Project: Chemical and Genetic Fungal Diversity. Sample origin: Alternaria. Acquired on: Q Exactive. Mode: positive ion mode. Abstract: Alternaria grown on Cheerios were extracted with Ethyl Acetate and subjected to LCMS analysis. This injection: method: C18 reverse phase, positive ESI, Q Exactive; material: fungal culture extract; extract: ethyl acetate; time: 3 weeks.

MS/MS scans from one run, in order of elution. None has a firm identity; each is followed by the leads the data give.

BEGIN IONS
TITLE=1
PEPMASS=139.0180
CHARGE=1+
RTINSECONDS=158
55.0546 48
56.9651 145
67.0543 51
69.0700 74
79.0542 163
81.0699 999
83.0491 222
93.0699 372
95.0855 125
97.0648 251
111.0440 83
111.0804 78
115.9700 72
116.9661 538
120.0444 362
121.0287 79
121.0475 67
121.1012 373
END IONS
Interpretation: Formula: undetermined. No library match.

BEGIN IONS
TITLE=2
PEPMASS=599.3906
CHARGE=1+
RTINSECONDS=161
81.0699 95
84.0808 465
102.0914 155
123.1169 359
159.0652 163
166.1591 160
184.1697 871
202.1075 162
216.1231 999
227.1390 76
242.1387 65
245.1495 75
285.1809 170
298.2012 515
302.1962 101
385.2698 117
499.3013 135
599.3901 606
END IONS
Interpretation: Ion formula probably C31H55N2O9+.
Annotated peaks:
- 81.0699 = C6H9+
- 84.0808 = C5H10N+
- 102.0914 = C5H12NO+
- 123.1169 = C9H15+
- 159.0652 = C7H11O4+
- 166.1591 = C11H20N+
- 184.1697 = C11H22NO+
- 202.1075 = C9H16NO4+
- 216.1231 = C10H18NO4+
- 227.1390 = C11H19N2O3+
- 242.1387 = C12H20NO4+
- 245.1495 = C11H21N2O4+
- 285.1809 = C14H25N2O4+
- 298.2012 = C16H28NO4+
- 302.1962 = C15H28NO5+
- 385.2698 = C20H37N2O5+
- 499.3013 = C25H43N2O8+
- 599.3901 = precursor

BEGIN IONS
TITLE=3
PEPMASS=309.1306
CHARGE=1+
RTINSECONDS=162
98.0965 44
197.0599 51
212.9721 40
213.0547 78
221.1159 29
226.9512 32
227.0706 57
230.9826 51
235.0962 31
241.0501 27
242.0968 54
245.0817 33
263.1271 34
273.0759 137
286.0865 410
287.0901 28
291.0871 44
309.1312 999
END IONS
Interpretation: Ion formula probably C14H22NaO6+. Another ion of the same compound would help confirm this.

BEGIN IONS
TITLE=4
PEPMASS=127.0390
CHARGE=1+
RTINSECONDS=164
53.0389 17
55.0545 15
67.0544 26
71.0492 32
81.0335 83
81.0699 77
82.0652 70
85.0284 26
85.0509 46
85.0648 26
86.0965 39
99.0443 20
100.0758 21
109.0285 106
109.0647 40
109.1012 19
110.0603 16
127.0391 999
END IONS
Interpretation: Mass differences fit H2O to 109.0285, CO to 99.0443, C2H2O to 85.0284, CH2O2 to 81.0335. Fragments with one fitting formula: 109.0285 C6H5O2+, 99.0443 C5H7O2+, 85.0284 C4H5O2+, 81.0335 C5H5O+, 71.0492 C4H7O+, 67.0544 C5H7+, 55.0545 C4H7+, 53.0389 C4H5+. Formula: undetermined. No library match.

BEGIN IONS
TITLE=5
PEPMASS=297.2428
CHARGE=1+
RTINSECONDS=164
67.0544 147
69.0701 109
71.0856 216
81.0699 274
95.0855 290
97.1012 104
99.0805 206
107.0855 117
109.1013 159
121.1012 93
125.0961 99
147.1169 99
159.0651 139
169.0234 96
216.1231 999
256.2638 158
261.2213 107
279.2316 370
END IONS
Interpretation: The ion is C18H33O3+.
Annotated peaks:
- 67.0544 = C5H7+
- 69.0701 = C5H9+
- 71.0856 = C5H11+
- 81.0699 = C6H9+
- 95.0855 = C7H11+
- 97.1012 = C7H13+
- 99.0805 = C6H11O+
- 107.0855 = C8H11+
- 109.1013 = C8H13+
- 125.0961 = C8H13O+
- 147.1169 = C11H15+
- 261.2213 = C18H29O+ loss of 2 H2O
- 279.2316 = C18H31O2+ loss of H2O

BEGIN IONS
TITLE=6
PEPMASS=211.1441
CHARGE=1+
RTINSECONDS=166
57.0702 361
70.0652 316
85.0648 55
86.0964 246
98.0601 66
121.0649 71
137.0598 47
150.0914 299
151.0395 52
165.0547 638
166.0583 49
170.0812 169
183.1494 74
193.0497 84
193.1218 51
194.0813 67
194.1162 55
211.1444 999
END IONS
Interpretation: Ion C11H19N2O2+, likely [M+H]+ of C11H18N2O2; structure open.
Structure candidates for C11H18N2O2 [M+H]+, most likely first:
- Cyclo(proline-leucine), CC(C)CC1NC(=O)C2CCCN2C1=O, p=0.47
- CC(C)CC1C(=O)NC2CCCN2C1=O, p=0.09
- other, p=0.44
Annotated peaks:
- 57.0702 = C4H9+
- 70.0652 = C4H8N+
- 85.0648 = C5H9O+
- 86.0964 = C5H12N+
- 98.0601 = C5H8NO+
- 121.0649 = C8H9O+ loss of C3H10N2O
- 137.0598 = C8H9O2+ loss of C3H10N2
- 150.0914 = C9H12NO+ loss of C2H7NO
- 183.1494 = C10H19N2O+ loss of CO
- 211.1444 = precursor

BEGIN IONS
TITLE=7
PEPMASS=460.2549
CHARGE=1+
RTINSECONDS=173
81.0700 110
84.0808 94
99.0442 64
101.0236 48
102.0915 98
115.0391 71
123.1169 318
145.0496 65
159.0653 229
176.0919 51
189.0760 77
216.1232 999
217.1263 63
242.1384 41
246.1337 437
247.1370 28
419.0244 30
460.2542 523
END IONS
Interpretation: Ion C22H38NO9+, likely [M+H]+ of C22H37NO9; structure open.
Structure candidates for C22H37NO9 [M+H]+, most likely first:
- COC(=O)CCC(=O)OC1CC(C)(C)N(CCOC(=O)CCC(=O)OCCO)C(C)(C)C1 (in silico), p=0.20
- other, p=0.80
Annotated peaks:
- 81.0700 = C6H9+
- 84.0808 = C5H10N+
- 99.0442 = C5H7O2+
- 101.0236 = C4H5O3+
- 102.0915 = C5H12NO+
- 115.0391 = C5H7O3+
- 123.1169 = C9H15+
- 145.0496 = C6H9O4+
- 159.0653 = C7H11O4+
- 176.0919 = C7H14NO4+
- 189.0760 = C8H13O5+
- 216.1232 = C10H18NO4+
- 242.1384 = C12H20NO4+
- 246.1337 = C11H20NO5+
- 460.2542 = precursor

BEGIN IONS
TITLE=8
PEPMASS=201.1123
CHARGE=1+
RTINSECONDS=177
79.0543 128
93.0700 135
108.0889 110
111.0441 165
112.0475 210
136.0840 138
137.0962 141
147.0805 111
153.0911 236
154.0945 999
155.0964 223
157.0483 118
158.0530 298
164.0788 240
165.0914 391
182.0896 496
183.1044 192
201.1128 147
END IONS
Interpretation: The ion is C10H17O4+. A better scan would help confirm this. Much of the strong signal is not assigned to this ion.

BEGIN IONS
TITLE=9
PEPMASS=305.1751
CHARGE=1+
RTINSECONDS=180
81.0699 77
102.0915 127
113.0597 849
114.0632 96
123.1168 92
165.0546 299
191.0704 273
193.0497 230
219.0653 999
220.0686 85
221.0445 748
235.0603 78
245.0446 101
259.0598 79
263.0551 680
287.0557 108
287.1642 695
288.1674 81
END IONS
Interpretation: Ion C18H25O4+, likely [M+H]+ of C18H24O4; structure open.
Annotated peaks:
- 81.0699 = C6H9+
- 113.0597 = C6H9O2+
- 123.1168 = C9H15+
- 165.0546 = C9H9O3+
- 191.0704 = C11H11O3+
- 193.0497 = C10H9O4+
- 219.0653 = C12H11O4+ loss of C6H14
- 287.1642 = C18H23O3+ loss of H2O

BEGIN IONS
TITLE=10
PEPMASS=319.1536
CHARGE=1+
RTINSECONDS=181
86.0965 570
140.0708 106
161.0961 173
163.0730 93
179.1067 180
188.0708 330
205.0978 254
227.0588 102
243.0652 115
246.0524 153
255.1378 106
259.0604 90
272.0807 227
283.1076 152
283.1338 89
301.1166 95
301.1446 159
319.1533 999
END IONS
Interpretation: Mass differences fit CH2O2 + H2O to 255.1378. Fragments with one fitting formula: 140.0708 C7H10NO2+, 86.0965 C5H12N+. Possible markers: 86.0965 (leucine or isoleucine immonium). Formula: undetermined. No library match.

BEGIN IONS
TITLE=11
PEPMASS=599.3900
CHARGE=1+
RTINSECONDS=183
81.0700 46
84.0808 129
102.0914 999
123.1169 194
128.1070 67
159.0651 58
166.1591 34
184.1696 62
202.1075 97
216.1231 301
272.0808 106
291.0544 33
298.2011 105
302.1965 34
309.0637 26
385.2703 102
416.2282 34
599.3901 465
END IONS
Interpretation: Fragments with one fitting formula: 159.0651 C7H11O4+, 128.1070 C7H14NO+, 123.1169 C9H15+, 102.0914 C5H12NO+, 84.0808 C5H10N+. Ranked ion formulas (unconfirmed): C31H55N2O9+ (86% of fragment height). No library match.

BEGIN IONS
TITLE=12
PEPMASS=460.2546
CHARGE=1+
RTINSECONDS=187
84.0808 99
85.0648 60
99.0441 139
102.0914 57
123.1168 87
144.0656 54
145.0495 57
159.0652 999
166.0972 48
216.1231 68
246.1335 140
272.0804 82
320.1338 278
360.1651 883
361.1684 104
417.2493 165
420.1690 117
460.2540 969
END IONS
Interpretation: Ion C22H38NO9+, likely [M+H]+ of C22H37NO9; structure open.
Structure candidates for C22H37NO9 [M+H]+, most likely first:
- COC(=O)CCC(=O)OCCOC(=O)CCC(=O)OCCN1C(C)(C)CC(O)CC1(C)C (in silico), p=0.18
- other, p=0.82
Annotated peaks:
- 84.0808 = C5H10N+
- 85.0648 = C5H9O+
- 99.0441 = C5H7O2+
- 102.0914 = C5H12NO+
- 123.1168 = C9H15+
- 144.0656 = C6H10NO3+
- 145.0495 = C6H9O4+
- 159.0652 = C7H11O4+
- 216.1231 = C10H18NO4+
- 246.1335 = C11H20NO5+
- 320.1338 = C13H22NO8+
- 360.1651 = C16H26NO8+
- 417.2493 = C21H37O8+ loss of HNCO
- 460.2540 = precursor

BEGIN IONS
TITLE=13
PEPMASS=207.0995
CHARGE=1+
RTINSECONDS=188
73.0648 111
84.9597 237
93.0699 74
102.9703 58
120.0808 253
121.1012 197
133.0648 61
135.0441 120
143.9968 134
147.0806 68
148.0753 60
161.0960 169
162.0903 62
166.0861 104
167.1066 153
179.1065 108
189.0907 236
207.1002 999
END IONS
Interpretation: Fragments with one fitting formula: 148.0753 C9H10NO+, 93.0699 C7H9+, 73.0648 C4H9O+. Formula: undetermined. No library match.

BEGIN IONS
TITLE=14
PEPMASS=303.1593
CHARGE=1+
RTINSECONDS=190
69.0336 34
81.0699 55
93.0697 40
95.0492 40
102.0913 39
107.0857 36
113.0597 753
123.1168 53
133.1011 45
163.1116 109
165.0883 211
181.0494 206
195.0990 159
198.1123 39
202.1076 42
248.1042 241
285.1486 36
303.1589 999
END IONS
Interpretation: Ion C18H23O4+, likely [M+H]+ of C18H22O4; structure open.
Structure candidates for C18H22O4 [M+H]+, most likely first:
- Solanapyrone A, COc1cc(C2C(C)C=CC3CCCCC32)oc(=O)c1C=O, p=0.15
- prosolanapyrone III, CC=CC=CCCCCC=Cc1cc(OC)c(C=O)c(=O)o1, p=0.10
- C=C1CCC(=C(C)C)CC1CC1=C(O)C(=O)C(OC)=CC1=O, p=0.04
- other, p=0.71
Annotated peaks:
- 69.0336 = C4H5O+
- 81.0699 = C6H9+
- 93.0697 = C7H9+
- 95.0492 = C6H7O+
- 107.0857 = C8H11+
- 113.0597 = C6H9O2+
- 123.1168 = C9H15+
- 133.1011 = C10H13+
- 163.1116 = C11H15O+
- 181.0494 = C9H9O4+
- 248.1042 = C14H16O4+•
- 285.1486 = C18H21O3+ loss of H2O
- 303.1589 = precursor

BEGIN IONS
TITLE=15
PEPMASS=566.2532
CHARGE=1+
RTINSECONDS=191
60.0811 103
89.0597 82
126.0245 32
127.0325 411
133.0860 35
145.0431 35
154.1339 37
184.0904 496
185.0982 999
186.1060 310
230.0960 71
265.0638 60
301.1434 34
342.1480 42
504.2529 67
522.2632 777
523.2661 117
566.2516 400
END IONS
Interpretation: Mass differences fit CO2 to 522.2632. Fragments with one fitting formula: 89.0597 C4H9O2+, 60.0811 C3H10N+. Ranked ion formulas (unconfirmed): C27H40N3O8S+ (95% of fragment height). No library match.
